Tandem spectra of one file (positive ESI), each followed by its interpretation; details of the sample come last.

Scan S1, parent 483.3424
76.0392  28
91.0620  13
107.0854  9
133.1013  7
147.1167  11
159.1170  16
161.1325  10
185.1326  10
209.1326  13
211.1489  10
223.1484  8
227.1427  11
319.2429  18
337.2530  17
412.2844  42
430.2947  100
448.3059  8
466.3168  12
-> Tentatively glycocholic acid, CC(CCC(=O)NCC(=O)O)C1CCC2C3C(O)CC4CC(O)CCC4(C)C3CC(O)C12C (C26H43NO6, [M+NH4]+). (p = 0.68). Retention 5.7 min.
Ranked candidates for C26H43NO6 [M+NH4]+: glycocholic acid, CC(CCC(=O)NCC(=O)O)C1CCC2C3C(O)CC4CC(O)CCC4(C)C3CC(O)C12C, p=0.68 | glycohyocholic acid, CC(CCC(=O)NCC(=O)O)C1CCC2C3C(O)C(O)C4CC(O)CCC4(C)C3CCC12C, p=0.06 | CC(CCC(=O)NCC(=O)O)C1CCC2C3(O)CCC4CC(O)CCC4(C)C3CC(O)C12C, p=0.03 | not listed, p=0.23
Assigned peaks: 466.3168 C26H44NO6+ (loss of NH3) | 448.3059 C26H42NO5+ (loss of H2O + NH3) | 430.2947 C26H40NO4+ (loss of 2 H2O + NH3) | 412.2844 C26H38NO3+ (loss of H9NO3) | 337.2530 C24H33O+ (loss of C2H14N2O5) | 319.2429 C24H31+ (loss of C2H16N2O6) | 227.1427 C16H19O+ | 223.1484 C17H19+ | 211.1489 C16H19+ | 209.1326 C16H17+ | 185.1326 C14H17+ | 161.1325 C12H17+ | 159.1170 C12H15+ | 147.1167 C11H15+ | 133.1013 C10H13+ | 107.0854 C8H11+ | 76.0392 C2H6NO2+

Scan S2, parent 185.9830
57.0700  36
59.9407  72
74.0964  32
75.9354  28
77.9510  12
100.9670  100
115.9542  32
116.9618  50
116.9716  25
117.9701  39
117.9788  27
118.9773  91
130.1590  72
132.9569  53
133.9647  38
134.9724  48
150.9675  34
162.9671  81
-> Reads as inorganic or metal-containing ion. (p = 0.80). Retention 5.7 min.

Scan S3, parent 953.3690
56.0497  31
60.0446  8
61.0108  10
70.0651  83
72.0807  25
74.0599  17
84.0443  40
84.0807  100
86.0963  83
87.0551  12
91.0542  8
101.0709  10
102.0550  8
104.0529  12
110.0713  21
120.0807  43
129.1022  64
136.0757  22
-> Fragments with one fitting formula: 136.0757 C8H10NO+, 110.0713 C5H8N3+, 102.0550 C4H8NO2+, 101.0709 C4H9N2O+, 91.0542 C7H7+, 87.0551 C3H7N2O+, 86.0963 C5H12N+, 84.0807 C5H10N+, 84.0443 C4H6NO+, 74.0599 C3H8NO+, 72.0807 C4H10N+, 70.0651 C4H8N+, 60.0446 C2H6NO+, 56.0497 C3H6N+. No confident formula. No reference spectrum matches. Retention 5.7 min.

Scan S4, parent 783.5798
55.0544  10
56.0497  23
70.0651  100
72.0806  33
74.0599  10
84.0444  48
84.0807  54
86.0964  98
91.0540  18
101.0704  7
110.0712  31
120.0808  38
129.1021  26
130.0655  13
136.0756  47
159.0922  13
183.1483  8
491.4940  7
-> Fragments with one fitting formula: 159.0922 C10H11N2+, 136.0756 C8H10NO+, 130.0655 C9H8N+, 110.0712 C5H8N3+, 101.0704 C4H9N2O+, 91.0540 C7H7+, 86.0964 C5H12N+, 84.0807 C5H10N+, 84.0444 C4H6NO+, 74.0599 C3H8NO+, 72.0806 C4H10N+, 70.0651 C4H8N+, 56.0497 C3H6N+, 55.0544 C4H7+. No confident formula. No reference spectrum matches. Retention 5.7 min.

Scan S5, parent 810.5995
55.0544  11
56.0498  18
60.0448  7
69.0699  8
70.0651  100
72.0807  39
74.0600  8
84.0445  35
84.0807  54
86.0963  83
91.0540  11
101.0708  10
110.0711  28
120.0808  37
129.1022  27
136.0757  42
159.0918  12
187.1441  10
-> Likely the lipid PC 36:1 (C44H86NO8P, [M+Na]+). This ion alone may not settle the call. (p = 0.85). Retention 5.7 min.
Assigned peaks: 136.0757 C8H10NO+ | 91.0540 C7H7+ | 86.0963 C5H12N+ | 84.0807 C5H10N+ | 84.0445 C4H6NO+ | 74.0600 C3H8NO+ | 72.0807 C4H10N+ | 70.0651 C4H8N+ | 69.0699 C5H9+ | 60.0448 C2H6NO+ | 56.0498 C3H6N+ | 55.0544 C4H7+

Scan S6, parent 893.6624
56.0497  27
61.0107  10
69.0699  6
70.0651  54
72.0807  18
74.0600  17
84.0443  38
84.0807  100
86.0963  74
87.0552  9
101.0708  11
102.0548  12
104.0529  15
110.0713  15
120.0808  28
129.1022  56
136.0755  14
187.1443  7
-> Ion formula probably C52H90N2NaO8+. This ion alone may not settle the call. (p = 0.65). Retention 5.7 min.
Assigned peaks: 187.1443 C9H19N2O2+ | 136.0755 C8H10NO+ | 102.0548 C4H8NO2+ | 101.0708 C4H9N2O+ | 87.0552 C3H7N2O+ | 86.0963 C5H12N+ | 84.0807 C5H10N+ | 84.0443 C4H6NO+ | 74.0600 C3H8NO+ | 72.0807 C4H10N+ | 70.0651 C4H8N+ | 69.0699 C5H9+ | 56.0497 C3H6N+

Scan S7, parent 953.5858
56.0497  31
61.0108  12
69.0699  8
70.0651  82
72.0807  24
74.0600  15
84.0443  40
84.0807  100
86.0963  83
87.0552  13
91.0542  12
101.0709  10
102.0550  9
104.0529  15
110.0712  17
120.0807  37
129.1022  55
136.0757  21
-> Fragments with one fitting formula: 136.0757 C8H10NO+, 110.0712 C5H8N3+, 102.0550 C4H8NO2+, 101.0709 C4H9N2O+, 91.0542 C7H7+, 87.0552 C3H7N2O+, 86.0963 C5H12N+, 84.0807 C5H10N+, 84.0443 C4H6NO+, 74.0600 C3H8NO+, 72.0807 C4H10N+, 70.0651 C4H8N+, 69.0699 C5H9+, 56.0497 C3H6N+. No confident formula. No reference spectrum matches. Retention 5.7 min.

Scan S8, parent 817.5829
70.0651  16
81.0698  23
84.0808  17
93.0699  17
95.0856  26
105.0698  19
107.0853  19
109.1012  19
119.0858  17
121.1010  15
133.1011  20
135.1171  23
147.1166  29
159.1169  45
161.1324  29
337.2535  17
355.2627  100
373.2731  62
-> Fragments with one fitting formula: 161.1324 C12H17+, 159.1169 C12H15+, 147.1166 C11H15+, 135.1171 C10H15+, 133.1011 C10H13+, 121.1010 C9H13+, 119.0858 C9H11+, 109.1012 C8H13+, 107.0853 C8H11+, 105.0698 C8H9+, 95.0856 C7H11+, 93.0699 C7H9+, 84.0808 C5H10N+, 81.0698 C6H9+, 70.0651 C4H8N+. No confident formula. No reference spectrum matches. Retention 5.7 min.

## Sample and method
Organism or sample type: Mus musculus
MS platform: Q Exactive
Genotype: Baat knockout
Material: liver
Extract: 70% methanol
Data set: BAAT knockout mouse metabolome
Tags: Mouse, bile acid, BAAT
